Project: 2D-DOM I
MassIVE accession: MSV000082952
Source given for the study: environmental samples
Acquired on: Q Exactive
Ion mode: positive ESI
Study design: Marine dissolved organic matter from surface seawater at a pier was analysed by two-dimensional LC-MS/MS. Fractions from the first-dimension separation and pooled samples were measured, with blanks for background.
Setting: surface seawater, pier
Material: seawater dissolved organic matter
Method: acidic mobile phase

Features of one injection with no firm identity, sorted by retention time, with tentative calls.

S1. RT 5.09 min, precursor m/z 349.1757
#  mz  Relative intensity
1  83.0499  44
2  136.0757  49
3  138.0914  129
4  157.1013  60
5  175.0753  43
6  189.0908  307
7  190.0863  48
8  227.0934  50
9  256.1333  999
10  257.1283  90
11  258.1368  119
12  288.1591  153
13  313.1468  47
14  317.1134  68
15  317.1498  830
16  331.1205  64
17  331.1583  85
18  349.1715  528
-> Mass differences fit CH4O to 317.1498. By mass alone: 157.1013 C12H13+, 138.0914 C8H12NO+. No formula scored well. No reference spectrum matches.

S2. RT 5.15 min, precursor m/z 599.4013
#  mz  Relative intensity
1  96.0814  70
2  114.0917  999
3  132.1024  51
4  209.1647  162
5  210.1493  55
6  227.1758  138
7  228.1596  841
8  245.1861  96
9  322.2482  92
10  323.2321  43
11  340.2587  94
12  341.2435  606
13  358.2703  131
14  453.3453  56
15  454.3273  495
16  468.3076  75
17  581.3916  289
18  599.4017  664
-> Tentatively O=C(O)CCCCCNC(=O)CCCCCNC(=O)CCCCCNC(=O)CCCCCNC(=O)CCCCC(=O)O (C30H54N4O8, [M+H]+). Class: Fatty Acyls.
Chance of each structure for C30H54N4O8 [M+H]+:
  O=C(O)CCCCCNC(=O)CCCCCNC(=O)CCCCCNC(=O)CCCCCNC(=O)CCCCC(=O)O, p=52%
  something else, p=48%
Peak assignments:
  96.0814 C6H10N+
  114.0917 C6H12NO+
  132.1024 C6H14NO2+
  209.1647 C12H21N2O+
  210.1493 C12H20NO2+
  227.1758 C12H23N2O2+
  228.1596 C12H22NO3+
  245.1861 C12H25N2O3+
  341.2435 C18H33N2O4+
  358.2703 C18H36N3O4+
  453.3453 C24H45N4O4+
  454.3273 C24H44N3O5+
  468.3076 C24H42N3O6+
  581.3916 C30H53N4O7+ (loss of H2O)
  599.4017 C30H55N4O8+ precursor

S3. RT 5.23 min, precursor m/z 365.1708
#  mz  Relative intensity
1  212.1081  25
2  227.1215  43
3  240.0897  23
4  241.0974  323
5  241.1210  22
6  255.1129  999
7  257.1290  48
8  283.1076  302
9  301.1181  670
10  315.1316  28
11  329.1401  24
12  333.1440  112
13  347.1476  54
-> Likely formula C18H24N2O6 ([M+H]+, ion C18H25N2O6+).
Peak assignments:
  255.1129 C15H15N2O2+
  257.1290 C15H17N2O2+
  283.1076 C16H15N2O3+ (loss of C2H10O3)
  301.1181 C16H17N2O4+ (loss of C2H8O2)

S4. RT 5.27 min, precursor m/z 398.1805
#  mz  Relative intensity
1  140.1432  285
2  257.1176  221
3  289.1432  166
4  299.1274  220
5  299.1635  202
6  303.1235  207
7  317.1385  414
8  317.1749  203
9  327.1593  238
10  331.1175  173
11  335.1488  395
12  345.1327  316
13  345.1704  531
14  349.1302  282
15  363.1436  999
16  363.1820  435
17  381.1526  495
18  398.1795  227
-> Composition C19H28NO8+; not identified further.

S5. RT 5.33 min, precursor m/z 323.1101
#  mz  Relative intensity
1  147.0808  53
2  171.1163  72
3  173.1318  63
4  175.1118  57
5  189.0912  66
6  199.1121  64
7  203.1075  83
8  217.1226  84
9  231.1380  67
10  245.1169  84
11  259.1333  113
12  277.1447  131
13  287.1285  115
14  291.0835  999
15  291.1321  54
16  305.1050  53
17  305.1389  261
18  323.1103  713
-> Mass differences fit CH4O to 291.0835. No formula scored well. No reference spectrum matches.

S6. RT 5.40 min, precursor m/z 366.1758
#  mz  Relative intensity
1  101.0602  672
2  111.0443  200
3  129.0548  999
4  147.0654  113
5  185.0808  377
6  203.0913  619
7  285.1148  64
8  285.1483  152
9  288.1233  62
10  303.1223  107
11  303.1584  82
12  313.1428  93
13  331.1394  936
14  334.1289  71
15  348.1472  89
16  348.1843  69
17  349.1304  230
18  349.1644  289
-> Ion formula probably C15H28NO9+.
Peak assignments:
  101.0602 C5H9O2+
  111.0443 C6H7O2+
  129.0548 C6H9O3+
  147.0654 C6H11O4+
  185.0808 C9H13O4+
  203.0913 C9H15O5+
  331.1394 C15H23O8+ (loss of H2O + NH3)

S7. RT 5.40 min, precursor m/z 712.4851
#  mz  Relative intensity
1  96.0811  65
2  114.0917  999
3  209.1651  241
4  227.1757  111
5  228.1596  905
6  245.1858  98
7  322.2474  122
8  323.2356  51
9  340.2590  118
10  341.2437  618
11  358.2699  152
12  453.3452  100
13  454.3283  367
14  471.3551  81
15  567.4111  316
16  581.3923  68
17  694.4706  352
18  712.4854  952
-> Likely O=C(O)CCCCCNC(=O)CCCCCNC(=O)CCCCCNC(=O)CCCCCNC(=O)CCCCCNC(=O)CCCCC(=O)O (C36H65N5O9, [M+H]+).
Chance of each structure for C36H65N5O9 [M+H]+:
  O=C(O)CCCCCNC(=O)CCCCCNC(=O)CCCCCNC(=O)CCCCCNC(=O)CCCCCNC(=O)CCCCC(=O)O, p=71%
  something else, p=29%
Peak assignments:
  96.0811 C6H10N+
  114.0917 C6H12NO+
  209.1651 C12H21N2O+
  227.1757 C12H23N2O2+
  228.1596 C12H22NO3+ (piece *CCCCCC(=O)NCCCCCC(=O)O)
  245.1858 C12H25N2O3+ (piece *NCCCCCC(=O)NCCCCCC(=O)O)
  341.2437 C18H33N2O4+ (piece *CCCCCC(=O)NCCCCCC(=O)NCCCCCC(=O)O)
  358.2699 C18H36N3O4+ (piece *NCCCCCC(=O)NCCCCCC(=O)NCCCCCC(=O)O)
  453.3452 C24H45N4O4+
  454.3283 C24H44N3O5+ (piece *CCCCCC(=O)NCCCCCC(=O)NCCCCCC(=O)NCCCCCC(=O)O)
  471.3551 C24H47N4O5+ (piece *NCCCCCC(=O)NCCCCCC(=O)NCCCCCC(=O)NCCCCCC(=O)O)
  581.3923 C30H53N4O7+
  712.4854 C36H66N5O9+ precursor

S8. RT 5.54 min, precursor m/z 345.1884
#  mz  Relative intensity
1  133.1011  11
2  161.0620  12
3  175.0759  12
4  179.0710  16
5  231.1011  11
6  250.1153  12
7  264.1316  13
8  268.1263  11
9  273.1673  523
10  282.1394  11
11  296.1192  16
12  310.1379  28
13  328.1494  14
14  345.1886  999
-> Candidate ion formulas, none certain: C21H29O2S+ (score 0.19, explains 47%). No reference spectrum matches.

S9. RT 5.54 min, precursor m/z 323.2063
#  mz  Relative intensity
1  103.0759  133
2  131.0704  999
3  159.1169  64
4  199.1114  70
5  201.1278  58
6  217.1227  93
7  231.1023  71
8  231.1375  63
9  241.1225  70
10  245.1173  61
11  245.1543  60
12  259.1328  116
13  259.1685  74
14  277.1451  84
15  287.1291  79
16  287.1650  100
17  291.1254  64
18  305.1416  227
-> Ion formula probably C15H31O7+.
Peak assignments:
  103.0759 C5H11O2+
  131.0704 C6H11O3+
  159.1169 C12H15+

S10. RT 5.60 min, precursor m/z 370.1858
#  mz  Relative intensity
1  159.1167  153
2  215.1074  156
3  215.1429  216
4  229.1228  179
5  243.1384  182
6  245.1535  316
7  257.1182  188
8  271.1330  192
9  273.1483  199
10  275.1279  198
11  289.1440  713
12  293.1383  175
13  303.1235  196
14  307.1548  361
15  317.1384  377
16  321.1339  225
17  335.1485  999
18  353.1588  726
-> Likely formula C18H24O7 ([M+NH4]+, ion C18H28NO7+).
Peak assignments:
  159.1167 C12H15+
  215.1429 C15H19O+
  229.1228 C15H17O2+
  243.1384 C16H19O2+
  245.1535 C16H21O2+
  257.1182 C16H17O3+
  271.1330 C17H19O3+ (loss of CH9NO4)
  273.1483 C17H21O3+ (loss of CH7NO4)
  275.1279 C16H19O4+ (loss of C2H9NO3)
  289.1440 C17H21O4+ (loss of CH7NO3)
  293.1383 C16H21O5+ (loss of C2H7NO2)
  303.1235 C17H19O5+ (loss of CH9NO2)
  307.1548 C17H23O5+ (loss of CH5NO2)
  317.1384 C18H21O5+ (loss of 2 H2O + NH3)
  321.1339 C17H21O6+ (loss of CH7NO)

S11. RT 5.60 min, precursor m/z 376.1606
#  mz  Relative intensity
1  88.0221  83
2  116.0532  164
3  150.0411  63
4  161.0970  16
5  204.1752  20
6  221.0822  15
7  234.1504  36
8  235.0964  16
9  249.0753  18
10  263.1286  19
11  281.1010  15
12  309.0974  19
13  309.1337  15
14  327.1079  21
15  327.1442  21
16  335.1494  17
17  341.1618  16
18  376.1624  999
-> No formula scored well. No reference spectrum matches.

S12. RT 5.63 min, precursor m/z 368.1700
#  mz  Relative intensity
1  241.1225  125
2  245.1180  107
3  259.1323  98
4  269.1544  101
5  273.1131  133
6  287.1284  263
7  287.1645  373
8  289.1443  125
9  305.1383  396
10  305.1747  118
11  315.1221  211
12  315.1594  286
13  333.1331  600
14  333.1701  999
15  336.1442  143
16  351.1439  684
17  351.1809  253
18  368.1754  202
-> Likely formula C18H22O7 ([M+NH4]+, ion C18H26NO7+).

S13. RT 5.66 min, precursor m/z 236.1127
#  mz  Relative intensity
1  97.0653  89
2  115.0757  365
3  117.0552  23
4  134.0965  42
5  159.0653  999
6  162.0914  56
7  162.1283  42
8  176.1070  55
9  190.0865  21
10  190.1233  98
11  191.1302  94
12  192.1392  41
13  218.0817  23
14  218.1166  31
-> Composition C9H18NO6+; not identified further. A better scan would help confirm this.
Chance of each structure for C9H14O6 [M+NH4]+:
  triacetin, CC(=O)OCC(COC(C)=O)OC(C)=O, p=43%
  something else, p=57%
Peak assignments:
  97.0653 C6H9O+
  115.0757 C6H11O2+
  159.0653 C7H11O4+ (loss of C2H7NO2)

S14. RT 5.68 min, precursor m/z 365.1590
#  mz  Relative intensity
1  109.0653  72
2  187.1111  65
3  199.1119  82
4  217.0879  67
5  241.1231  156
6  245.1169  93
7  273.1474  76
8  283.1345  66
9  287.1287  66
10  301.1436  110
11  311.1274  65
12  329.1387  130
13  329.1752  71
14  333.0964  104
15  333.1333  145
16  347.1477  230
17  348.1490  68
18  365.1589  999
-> Ion formula probably C19H25O7+.
Peak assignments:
  109.0653 C7H9O+
  199.1119 C14H15O+
  241.1231 C16H17O2+
  245.1169 C15H17O3+
  283.1345 C18H19O3+ (loss of CH6O4)
  287.1287 C17H19O4+ (loss of C2H6O3)
  301.1436 C18H21O4+ (loss of CH2O2 + H2O)
  329.1387 C19H21O5+ (loss of 2 H2O)
  333.1333 C18H21O6+ (loss of CH4O)
  365.1589 C19H25O7+ precursor

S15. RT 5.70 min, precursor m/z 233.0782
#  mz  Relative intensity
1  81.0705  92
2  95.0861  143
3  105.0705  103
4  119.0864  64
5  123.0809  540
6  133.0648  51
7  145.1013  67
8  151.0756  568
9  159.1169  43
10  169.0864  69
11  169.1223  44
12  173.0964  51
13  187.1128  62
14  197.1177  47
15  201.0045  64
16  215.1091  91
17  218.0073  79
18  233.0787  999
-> Ion formula probably C11H14NaO4+.
Peak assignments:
  81.0705 C6H9+
  95.0861 C7H11+
  105.0705 C8H9+
  119.0864 C9H11+
  123.0809 C8H11O+
  133.0648 C9H9O+
  151.0756 C9H11O2+ (loss of C2H3NaO2)
  169.0864 C9H13O3+ (loss of C2HNaO)
  233.0787 C11H14NaO4+ precursor

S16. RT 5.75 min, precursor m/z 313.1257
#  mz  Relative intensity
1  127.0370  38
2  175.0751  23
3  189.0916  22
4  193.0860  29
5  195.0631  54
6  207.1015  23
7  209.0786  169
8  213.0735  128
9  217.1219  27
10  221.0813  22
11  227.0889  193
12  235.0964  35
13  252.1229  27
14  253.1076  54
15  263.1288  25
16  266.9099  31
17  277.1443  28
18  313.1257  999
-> Ion formula probably C13H22NaO7+.
Chance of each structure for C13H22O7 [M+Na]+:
  COC(=O)CC(C)OC(=O)CC(C)OC(=O)CC(C)O, p=19%
  something else, p=81%
Peak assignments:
  127.0370 C4H8NaO3+
  175.0751 C11H11O2+
  189.0916 C12H13O2+
  193.0860 C11H13O3+
  195.0631 C8H12NaO4+
  207.1015 C12H15O3+
  209.0786 C9H14NaO4+
  213.0735 C8H14NaO5+
  221.0813 C12H13O4+ (loss of CH9NaO3)
  227.0889 C9H16NaO5+ (loss of C4H6O2)
  235.0964 C13H15O4+ (loss of H7NaO3)
  253.1076 C13H17O5+ (loss of H5NaO2)
  313.1257 C13H22NaO7+ precursor

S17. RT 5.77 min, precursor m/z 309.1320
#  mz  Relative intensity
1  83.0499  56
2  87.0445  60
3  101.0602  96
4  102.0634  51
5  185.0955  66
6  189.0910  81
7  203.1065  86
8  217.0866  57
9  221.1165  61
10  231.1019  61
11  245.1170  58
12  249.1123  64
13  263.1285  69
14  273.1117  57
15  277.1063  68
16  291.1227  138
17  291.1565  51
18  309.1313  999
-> Mass differences fit H2O to 291.1227, CH4O to 277.1063, C2H4O2 to 249.1123, CH2O2 + H2O to 245.1170. By mass alone: 101.0602 C5H9O2+, 87.0445 C4H7O2+. Candidate ion formulas, none certain: C11H22ClN4O4+ (score 0.09, explains 72%). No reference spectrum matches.

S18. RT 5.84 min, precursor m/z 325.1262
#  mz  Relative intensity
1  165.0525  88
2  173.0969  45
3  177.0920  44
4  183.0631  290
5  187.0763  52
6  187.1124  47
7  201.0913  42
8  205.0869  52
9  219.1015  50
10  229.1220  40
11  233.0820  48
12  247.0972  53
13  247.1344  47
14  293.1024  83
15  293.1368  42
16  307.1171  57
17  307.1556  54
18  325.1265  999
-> Ion formula probably C14H22NaO7+. This ion alone may not settle the call.
Peak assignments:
  165.0525 C7H10NaO3+
  173.0969 C12H13O+
  177.0920 C11H13O2+
  183.0631 C7H12NaO4+
  187.0763 C12H11O2+
  187.1124 C13H15O+
  201.0913 C13H13O2+
  205.0869 C12H13O3+
  219.1015 C13H15O3+
  233.0820 C13H13O4+ (loss of CH9NaO3)
  247.0972 C14H15O4+ (loss of H7NaO3)
  325.1265 C14H22NaO7+ precursor

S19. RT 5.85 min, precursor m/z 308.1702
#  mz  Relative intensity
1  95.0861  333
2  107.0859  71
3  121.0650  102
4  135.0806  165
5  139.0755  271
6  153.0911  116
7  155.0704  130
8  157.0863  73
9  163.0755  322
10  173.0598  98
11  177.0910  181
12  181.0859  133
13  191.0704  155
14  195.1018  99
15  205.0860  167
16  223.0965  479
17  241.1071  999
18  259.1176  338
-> Ion formula probably C13H26NO7+.
Peak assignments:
  95.0861 C7H11+
  107.0859 C8H11+
  121.0650 C8H9O+
  135.0806 C9H11O+
  139.0755 C8H11O2+
  153.0911 C9H13O2+
  155.0704 C8H11O3+
  157.0863 C8H13O3+
  163.0755 C10H11O2+
  177.0910 C11H13O2+
  181.0859 C10H13O3+
  191.0704 C11H11O3+
  195.1018 C11H15O3+
  205.0860 C12H13O3+
  223.0965 C12H15O4+ (loss of CH11NO3)
  241.1071 C12H17O5+ (loss of CH9NO2)
  259.1176 C12H19O6+ (loss of CH7NO)

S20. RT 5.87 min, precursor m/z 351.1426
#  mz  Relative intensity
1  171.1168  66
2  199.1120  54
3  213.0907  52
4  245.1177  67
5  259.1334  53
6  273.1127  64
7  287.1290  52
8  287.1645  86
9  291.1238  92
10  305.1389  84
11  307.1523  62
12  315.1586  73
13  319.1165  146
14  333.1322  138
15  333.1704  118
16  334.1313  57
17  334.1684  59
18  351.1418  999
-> Mass differences fit H2O to 333.1322, CH4O to 319.1165, CH2O2 to 305.1389. By mass alone: 171.1168 C13H15+. No formula scored well. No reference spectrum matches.

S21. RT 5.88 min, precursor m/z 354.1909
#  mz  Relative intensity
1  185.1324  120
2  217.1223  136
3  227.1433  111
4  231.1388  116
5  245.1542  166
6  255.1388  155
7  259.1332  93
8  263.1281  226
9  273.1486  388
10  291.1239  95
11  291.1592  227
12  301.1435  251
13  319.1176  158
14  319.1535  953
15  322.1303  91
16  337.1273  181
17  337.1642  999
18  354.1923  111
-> Likely formula C18H24O6 ([M+NH4]+, ion C18H28NO6+).

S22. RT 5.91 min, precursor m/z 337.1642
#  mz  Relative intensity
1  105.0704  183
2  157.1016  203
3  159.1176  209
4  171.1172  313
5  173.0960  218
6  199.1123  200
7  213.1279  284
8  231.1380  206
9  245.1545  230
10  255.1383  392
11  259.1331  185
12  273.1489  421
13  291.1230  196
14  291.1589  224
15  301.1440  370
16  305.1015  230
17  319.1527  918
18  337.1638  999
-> Likely formula C18H24O6 ([M+H]+, ion C18H25O6+).
Peak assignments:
  105.0704 C8H9+
  157.1016 C12H13+
  159.1176 C12H15+
  171.1172 C13H15+
  173.0960 C12H13O+
  199.1123 C14H15O+
  213.1279 C15H17O+
  231.1380 C15H19O2+
  245.1545 C16H21O2+ (loss of C2H4O4)
  255.1383 C17H19O2+ (loss of CH6O4)
  259.1331 C16H19O3+ (loss of C2H6O3)
  273.1489 C17H21O3+ (loss of CH2O2 + H2O)
  291.1230 C16H19O5+ (loss of C2H6O)
  291.1589 C17H23O4+ (loss of CH2O2)
  301.1440 C18H21O4+ (loss of 2 H2O)
  337.1638 C18H25O6+ precursor

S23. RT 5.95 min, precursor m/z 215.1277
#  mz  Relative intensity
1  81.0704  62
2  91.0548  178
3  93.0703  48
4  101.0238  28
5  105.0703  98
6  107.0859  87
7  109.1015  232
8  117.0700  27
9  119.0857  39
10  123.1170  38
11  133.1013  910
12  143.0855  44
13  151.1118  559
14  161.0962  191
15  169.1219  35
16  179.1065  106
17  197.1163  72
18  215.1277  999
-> A weak lead: FA 11:2;O2, C11H18O4, [M+H]+.
Peak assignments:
  81.0704 C6H9+
  91.0548 C7H7+
  93.0703 C7H9+
  105.0703 C8H9+
  107.0859 C8H11+
  109.1015 C8H13+
  119.0857 C9H11+ (loss of C2H8O4)
  123.1170 C9H15+ (loss of C2H4O4)
  133.1013 C10H13+ (loss of CH6O4)
  143.0855 C11H11+ (loss of H8O4)
  151.1118 C10H15O+ (loss of CH2O2 + H2O)
  161.0962 C11H13O+ (loss of 3 H2O)
  179.1065 C11H15O2+ (loss of 2 H2O)
  215.1277 C11H19O4+ precursor

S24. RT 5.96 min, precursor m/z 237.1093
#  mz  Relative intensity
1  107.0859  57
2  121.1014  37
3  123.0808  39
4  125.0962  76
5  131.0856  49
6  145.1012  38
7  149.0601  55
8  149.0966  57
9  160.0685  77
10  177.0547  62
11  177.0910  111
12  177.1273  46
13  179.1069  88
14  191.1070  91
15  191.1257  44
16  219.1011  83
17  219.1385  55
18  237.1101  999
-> A weak lead: FA 11:2;O2, C11H18O4, [M+Na]+. This ion alone may not settle the call.
Peak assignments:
  107.0859 C8H11+
  121.1014 C9H13+
  123.0808 C8H11O+
  125.0962 C8H13O+
  131.0856 C10H11+
  145.1012 C11H13+ (loss of H5NaO4)
  149.0601 C9H9O2+ (loss of C2H9NaO2)
  149.0966 C10H13O+ (loss of CH5NaO3)
  177.0910 C11H13O2+ (loss of H5NaO2)
  179.1069 C11H15O2+ (loss of H3NaO2)
  237.1101 C11H18NaO4+ precursor

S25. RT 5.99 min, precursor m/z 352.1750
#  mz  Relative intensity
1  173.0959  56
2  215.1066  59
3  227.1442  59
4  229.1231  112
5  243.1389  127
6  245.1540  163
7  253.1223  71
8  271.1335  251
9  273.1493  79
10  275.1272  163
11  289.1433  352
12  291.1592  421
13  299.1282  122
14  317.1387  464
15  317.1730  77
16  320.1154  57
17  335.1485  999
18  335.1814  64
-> Likely formula C18H22O6 ([M+NH4]+, ion C18H26NO6+).
Peak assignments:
  173.0959 C12H13O+
  215.1066 C14H15O2+
  227.1442 C16H19O+
  229.1231 C15H17O2+
  243.1389 C16H19O2+
  245.1540 C16H21O2+
  253.1223 C17H17O2+ (loss of CH9NO4)
  271.1335 C17H19O3+ (loss of CH7NO3)
  273.1493 C17H21O3+ (loss of CH5NO3)
  289.1433 C17H21O4+ (loss of CH5NO2)
  291.1592 C17H23O4+ (loss of CH3NO2)
  299.1282 C18H19O4+ (loss of 2 H2O + NH3)
  317.1387 C18H21O5+ (loss of H2O + NH3)
